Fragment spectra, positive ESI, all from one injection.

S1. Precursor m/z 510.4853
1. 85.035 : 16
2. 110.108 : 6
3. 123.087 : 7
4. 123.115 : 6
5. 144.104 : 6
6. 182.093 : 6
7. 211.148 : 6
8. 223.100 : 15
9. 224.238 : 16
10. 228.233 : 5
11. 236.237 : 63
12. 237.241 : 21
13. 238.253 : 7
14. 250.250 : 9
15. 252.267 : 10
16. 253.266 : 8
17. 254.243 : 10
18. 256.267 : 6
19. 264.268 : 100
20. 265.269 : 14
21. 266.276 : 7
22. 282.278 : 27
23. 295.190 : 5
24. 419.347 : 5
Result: Ion formula C32H64NO3+; adduct and structure open. A better scan would help confirm this. tR 682 s.

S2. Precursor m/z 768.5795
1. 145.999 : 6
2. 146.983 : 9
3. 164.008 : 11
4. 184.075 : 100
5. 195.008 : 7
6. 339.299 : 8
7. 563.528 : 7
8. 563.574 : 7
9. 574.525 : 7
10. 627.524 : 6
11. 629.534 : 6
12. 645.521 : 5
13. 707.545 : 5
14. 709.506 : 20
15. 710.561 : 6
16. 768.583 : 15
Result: Ion formula probably C44H81NO7P+. Class: Glycerophospholipids. The selected precursor is its M+2 isotope peak. tR 705 s.

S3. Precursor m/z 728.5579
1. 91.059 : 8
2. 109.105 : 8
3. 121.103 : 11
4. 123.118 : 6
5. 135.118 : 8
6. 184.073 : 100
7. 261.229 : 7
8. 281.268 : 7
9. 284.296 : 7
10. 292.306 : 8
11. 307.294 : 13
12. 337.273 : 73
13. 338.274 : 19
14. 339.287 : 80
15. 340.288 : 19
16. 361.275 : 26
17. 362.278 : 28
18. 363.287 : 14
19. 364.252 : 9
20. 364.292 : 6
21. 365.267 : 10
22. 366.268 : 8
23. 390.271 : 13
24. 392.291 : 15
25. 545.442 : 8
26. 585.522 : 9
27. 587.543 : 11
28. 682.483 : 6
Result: Ion formula C41H79NO7P+; adduct and structure open. A better scan would help confirm this. tR 695 s.

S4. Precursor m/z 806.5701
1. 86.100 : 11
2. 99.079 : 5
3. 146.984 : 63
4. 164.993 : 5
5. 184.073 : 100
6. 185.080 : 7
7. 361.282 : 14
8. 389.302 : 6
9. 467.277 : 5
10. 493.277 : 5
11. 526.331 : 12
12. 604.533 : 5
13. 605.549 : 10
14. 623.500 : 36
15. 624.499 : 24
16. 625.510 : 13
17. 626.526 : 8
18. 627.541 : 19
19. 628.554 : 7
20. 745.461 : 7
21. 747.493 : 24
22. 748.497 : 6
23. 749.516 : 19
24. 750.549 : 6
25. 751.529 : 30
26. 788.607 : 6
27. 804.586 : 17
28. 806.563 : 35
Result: C46H81NO8P+; most likely C46H80NO8P as [M+H]+. No structure assigned. A better scan would help confirm this. tR 710 s.
Peak assignments: m/z 806.563 C46H81NO8P+ precursor; m/z 751.529 C43H76O8P+ (C3H5N lost); m/z 749.516 C43H74O8P+ (C3H7N lost); m/z 627.541 C44H69NO+•; m/z 625.510 C40H67NO4+•; m/z 604.533 C38H70NO4+; m/z 526.331 C28H49NO6P+; m/z 467.277 C22H44O8P+

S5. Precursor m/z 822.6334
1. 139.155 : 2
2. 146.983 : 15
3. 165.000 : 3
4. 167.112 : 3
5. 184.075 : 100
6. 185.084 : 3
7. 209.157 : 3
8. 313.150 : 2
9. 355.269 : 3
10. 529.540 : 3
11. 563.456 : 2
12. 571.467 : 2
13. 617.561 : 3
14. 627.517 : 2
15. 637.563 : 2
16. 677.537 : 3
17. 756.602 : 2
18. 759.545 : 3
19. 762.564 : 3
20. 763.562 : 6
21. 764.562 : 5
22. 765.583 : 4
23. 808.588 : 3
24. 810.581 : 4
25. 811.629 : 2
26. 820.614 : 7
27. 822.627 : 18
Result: C48H89NO7P+; most likely C48H88NO7P as [M+H]+. No structure assigned. Class: Glycerophospholipids. A better scan would help confirm this. tR 712 s.
Peak assignments: m/z 764.562 C44H79NO7P+ (C4H10 lost)

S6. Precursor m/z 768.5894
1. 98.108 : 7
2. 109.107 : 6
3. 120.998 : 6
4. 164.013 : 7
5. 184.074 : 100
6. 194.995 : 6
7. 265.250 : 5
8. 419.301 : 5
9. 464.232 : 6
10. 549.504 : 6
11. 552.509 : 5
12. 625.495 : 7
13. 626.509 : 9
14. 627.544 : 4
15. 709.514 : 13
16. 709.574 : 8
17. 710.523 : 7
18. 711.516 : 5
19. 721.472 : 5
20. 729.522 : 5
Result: Ion formula probably C44H83NO7P+. Class: Glycerophospholipids. tR 704 s.
Peak assignments: m/z 625.495 C37H70O5P+; m/z 549.504 C32H70O4P+

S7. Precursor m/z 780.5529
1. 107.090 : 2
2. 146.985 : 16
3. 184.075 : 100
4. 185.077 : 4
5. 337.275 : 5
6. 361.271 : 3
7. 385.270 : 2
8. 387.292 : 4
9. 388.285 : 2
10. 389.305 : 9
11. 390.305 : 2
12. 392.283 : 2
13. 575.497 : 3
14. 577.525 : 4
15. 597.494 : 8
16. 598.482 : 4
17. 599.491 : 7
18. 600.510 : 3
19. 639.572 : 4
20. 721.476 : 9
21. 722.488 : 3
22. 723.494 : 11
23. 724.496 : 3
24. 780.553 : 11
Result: Ion formula probably C42H80NNaO8P+. Class: Glycerophospholipids. tR 710 s.
Peak assignments: m/z 780.553 C42H80NNaO8P+ precursor; m/z 723.494 C39H73NaO8P+ (C3H7N lost); m/z 639.572 C41H76NaO3+; m/z 337.275 C21H37O3+; m/z 146.985 C4H4O4P+

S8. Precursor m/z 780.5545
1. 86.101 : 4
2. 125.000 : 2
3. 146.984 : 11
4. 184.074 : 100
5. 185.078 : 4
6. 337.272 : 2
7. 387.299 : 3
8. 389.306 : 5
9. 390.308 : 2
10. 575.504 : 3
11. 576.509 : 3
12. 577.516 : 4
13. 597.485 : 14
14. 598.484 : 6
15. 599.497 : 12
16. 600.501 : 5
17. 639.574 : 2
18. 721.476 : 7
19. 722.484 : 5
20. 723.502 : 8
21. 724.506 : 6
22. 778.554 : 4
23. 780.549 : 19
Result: C44H79NO8P+; most likely C44H78NO8P as [M+H]+. No structure assigned. Class: Glycerophospholipids. A better scan would help confirm this. tR 711 s.
Peak assignments: m/z 780.549 C44H79NO8P+ precursor; m/z 597.485 C32H70O7P+; m/z 389.306 C25H41O3+; m/z 146.984 C4H4O4P+

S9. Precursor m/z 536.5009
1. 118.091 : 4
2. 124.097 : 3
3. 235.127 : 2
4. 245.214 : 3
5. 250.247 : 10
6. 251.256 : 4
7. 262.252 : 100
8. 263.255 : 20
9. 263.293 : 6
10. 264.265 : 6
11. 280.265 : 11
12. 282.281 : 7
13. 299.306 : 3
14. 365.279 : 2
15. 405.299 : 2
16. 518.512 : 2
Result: Ion formula C34H66NO3+; adduct and structure open. A better scan would help confirm this. tR 685 s.

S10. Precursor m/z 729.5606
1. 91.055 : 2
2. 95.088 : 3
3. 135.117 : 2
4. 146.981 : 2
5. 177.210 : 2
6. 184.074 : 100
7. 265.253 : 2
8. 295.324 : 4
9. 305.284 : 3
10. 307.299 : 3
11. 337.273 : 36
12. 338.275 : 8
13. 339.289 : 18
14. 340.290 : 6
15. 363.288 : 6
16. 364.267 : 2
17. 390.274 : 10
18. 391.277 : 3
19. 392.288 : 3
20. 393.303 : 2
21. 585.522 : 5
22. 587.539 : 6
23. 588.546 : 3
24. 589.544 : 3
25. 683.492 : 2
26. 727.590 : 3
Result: Ion formula C41H79NO7P+; adduct and structure open. Class: Glycerophospholipids. The selected precursor is its M+1 isotope peak. tR 684 s.

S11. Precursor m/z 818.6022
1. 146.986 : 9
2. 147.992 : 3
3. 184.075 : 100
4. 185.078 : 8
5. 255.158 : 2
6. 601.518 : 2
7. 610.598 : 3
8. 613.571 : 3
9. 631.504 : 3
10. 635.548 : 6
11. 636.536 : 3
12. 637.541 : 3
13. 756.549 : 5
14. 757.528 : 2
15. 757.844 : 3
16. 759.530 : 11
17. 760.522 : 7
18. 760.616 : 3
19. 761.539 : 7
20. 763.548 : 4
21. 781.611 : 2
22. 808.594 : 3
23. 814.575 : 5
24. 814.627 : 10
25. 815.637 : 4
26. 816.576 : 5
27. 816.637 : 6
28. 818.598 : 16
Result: Ion formula probably C48H85NO7P+. tR 696 s.

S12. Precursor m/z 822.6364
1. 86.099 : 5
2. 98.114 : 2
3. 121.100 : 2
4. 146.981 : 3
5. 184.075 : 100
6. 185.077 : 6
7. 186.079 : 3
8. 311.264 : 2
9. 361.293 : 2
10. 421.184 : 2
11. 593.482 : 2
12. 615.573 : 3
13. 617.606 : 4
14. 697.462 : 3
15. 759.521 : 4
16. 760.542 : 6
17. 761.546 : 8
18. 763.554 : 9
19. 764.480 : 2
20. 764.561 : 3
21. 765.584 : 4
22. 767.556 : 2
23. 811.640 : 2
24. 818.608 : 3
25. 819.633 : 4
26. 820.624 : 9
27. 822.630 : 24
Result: Ion formula C48H89NO7P+; adduct and structure open. A better scan would help confirm this. tR 681 s.

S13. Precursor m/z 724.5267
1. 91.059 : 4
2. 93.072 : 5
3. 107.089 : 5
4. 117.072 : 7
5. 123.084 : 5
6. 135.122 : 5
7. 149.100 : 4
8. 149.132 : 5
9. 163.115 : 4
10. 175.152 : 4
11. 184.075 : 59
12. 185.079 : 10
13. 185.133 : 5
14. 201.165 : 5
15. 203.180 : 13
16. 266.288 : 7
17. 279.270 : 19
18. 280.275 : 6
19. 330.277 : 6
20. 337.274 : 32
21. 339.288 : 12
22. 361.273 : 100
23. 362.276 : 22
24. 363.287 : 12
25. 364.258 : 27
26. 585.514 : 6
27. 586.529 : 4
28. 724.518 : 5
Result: Ion formula C41H75NO7P+; adduct and structure open. A better scan would help confirm this. tR 709 s.

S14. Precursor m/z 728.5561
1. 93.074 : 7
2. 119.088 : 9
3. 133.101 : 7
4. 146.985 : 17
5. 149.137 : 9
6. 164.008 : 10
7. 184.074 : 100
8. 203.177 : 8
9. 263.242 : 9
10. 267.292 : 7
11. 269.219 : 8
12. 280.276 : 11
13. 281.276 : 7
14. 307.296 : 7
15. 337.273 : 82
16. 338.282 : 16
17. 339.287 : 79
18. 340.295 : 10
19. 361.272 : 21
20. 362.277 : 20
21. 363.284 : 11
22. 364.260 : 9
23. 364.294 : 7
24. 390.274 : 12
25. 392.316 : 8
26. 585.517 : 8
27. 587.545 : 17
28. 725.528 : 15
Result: Ion formula probably C41H79NO7P+. Class: Glycerophospholipids. tR 696 s.
Peak assignments: m/z 392.316 C24H42NO3+; m/z 338.282 C17H41NO3P+; m/z 337.273 C21H37O3+; m/z 146.985 C4H4O4P+; m/z 133.101 C10H13+

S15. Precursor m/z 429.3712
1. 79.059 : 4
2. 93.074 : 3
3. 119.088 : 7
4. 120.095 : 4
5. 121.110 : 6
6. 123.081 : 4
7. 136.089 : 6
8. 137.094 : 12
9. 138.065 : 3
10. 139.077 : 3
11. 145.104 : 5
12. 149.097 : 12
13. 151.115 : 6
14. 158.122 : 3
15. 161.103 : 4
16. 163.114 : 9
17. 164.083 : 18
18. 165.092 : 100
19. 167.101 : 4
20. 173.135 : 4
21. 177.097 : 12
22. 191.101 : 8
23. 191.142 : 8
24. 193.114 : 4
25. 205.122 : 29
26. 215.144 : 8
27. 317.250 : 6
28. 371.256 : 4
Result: C29H49O2+; most likely C29H48O2 as [M+H]+. No structure assigned. Class: Prenol lipids. A better scan would help confirm this. tR 707 s.
Peak assignments: m/z 317.250 C21H33O2+; m/z 215.144 C15H19O+; m/z 205.122 C13H17O2+; m/z 165.092 C10H13O2+; m/z 164.083 C10H12O2+•; m/z 149.097 C10H13O+
Structure candidates for C29H48O2 [M+H]+, most likely first: 17% Cc1c(C)c2c(c(C)c1O)CCC(C)(C=CCC(C)CCCC(C)CCCC(C)C)O2; 5% Cc1c(C)c2c(c(C)c1O)CCC(C)(CCCC(C)CCCC(C)CCC1CC1C)O2; 4% C=C(C)C(CCC(C)CCCC(C)C)CCC1(C)CCc2c(C)c(O)c(C)c(C)c2O1; 3% CCCCCCCCCCCCCC=CCC1(C)CCc2c(C)c(O)c(C)c(C)c2O1; 71% not listed

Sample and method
Organism: Homo sapiens
Instrument: maXis
Preparation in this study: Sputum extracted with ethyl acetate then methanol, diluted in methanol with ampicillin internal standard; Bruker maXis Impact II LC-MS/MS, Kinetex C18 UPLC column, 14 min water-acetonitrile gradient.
Material: sputum
Clinical group: cystic fibrosis
Extract: ethyl acetate and methanol
Method: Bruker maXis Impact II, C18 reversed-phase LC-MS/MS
Data set: Longitudinal CF Sputum Samples
Accession: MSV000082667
